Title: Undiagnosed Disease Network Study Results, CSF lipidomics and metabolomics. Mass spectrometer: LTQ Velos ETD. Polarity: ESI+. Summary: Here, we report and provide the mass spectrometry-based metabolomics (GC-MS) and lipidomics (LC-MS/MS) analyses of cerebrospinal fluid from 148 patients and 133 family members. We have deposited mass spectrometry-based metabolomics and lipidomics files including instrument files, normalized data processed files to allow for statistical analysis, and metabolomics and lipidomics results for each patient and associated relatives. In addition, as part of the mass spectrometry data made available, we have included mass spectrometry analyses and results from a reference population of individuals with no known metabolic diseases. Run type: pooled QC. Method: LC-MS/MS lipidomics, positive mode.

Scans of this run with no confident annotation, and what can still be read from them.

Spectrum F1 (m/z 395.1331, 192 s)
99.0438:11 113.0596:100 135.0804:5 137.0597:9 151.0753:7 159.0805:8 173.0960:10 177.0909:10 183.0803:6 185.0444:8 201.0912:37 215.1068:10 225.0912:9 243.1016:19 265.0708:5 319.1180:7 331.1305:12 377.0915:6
Ranked ion formulas (unconfirmed): C19H23O9+ (score 0.88, explains 91%). Assuming C19H23O9+: assigned ions: 319.1180 C17H19O6+, 265.0708 C13H13O6+, 243.1016 C15H15O3+, 225.0912 C15H13O2+, 215.1068 C14H15O2+, 201.0912 C13H13O2+, 185.0444 C8H9O5+, 183.0803 C13H11O+, 177.0909 C11H13O2+, 173.0960 C12H13O+, 159.0805 C11H11O+, 151.0753 C9H11O2+, 137.0597 C8H9O2+, 135.0804 C9H11O+, 113.0596 C6H9O2+, 99.0438 C5H7O2+.

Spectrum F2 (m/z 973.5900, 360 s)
375.3021:76[C21H44O3P+] 376.2225:7 431.3096:62 432.2354:7 486.7748:11 487.3894:100[C28H56O4P+] 488.1614:19
Ion formula probably C58H87O8P2+. This scan alone may not settle the call. Confidence 0.66.
Ranked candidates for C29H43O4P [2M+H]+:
- CC(C)(C)c1cc2c(c(C(C)(C)C)c1)OP(=O)(O)Oc1c(cc(C(C)(C)C)cc1C(C)(C)C)C2: 30%
- something else: 70%

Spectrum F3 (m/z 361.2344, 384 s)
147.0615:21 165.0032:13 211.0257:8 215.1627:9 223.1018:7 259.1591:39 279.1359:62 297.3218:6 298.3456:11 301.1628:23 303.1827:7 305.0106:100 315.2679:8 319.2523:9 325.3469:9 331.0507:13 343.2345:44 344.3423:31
Ion formula probably C20H34NaO4+. This ion alone may not settle the call.

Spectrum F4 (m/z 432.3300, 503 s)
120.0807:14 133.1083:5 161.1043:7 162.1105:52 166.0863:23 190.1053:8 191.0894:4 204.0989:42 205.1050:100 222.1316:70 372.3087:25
Neutral losses: C2H4O2 to 372.3087. Small ions: 120.0807 C8H10N+.

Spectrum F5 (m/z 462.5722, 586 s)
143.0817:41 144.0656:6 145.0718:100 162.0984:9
Small ions: 144.0656 C6H10NO3+, 143.0817 C6H11N2O2+.

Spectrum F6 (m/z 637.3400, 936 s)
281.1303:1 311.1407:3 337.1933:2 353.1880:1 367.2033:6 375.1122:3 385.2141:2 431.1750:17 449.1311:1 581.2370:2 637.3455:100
Ranked ion formulas (unconfirmed): C34H55O7P2+ (score 0.43, explains 86%).

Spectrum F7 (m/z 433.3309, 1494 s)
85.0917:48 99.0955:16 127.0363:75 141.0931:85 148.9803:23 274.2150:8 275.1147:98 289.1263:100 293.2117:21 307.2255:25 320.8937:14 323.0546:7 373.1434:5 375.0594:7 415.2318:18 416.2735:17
Ion formula probably C27H45O4+. Much of the strong signal is not assigned to this ion.

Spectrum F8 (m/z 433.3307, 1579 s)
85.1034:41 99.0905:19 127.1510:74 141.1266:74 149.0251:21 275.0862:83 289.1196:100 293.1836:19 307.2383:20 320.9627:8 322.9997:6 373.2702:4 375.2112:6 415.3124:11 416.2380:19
Ion formula probably C27H45O4+. Much of the strong signal is not assigned to this ion.

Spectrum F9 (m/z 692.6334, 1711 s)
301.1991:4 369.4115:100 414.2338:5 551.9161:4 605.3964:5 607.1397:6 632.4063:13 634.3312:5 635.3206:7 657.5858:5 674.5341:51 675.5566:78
Ion formula probably C47H82NO2+.
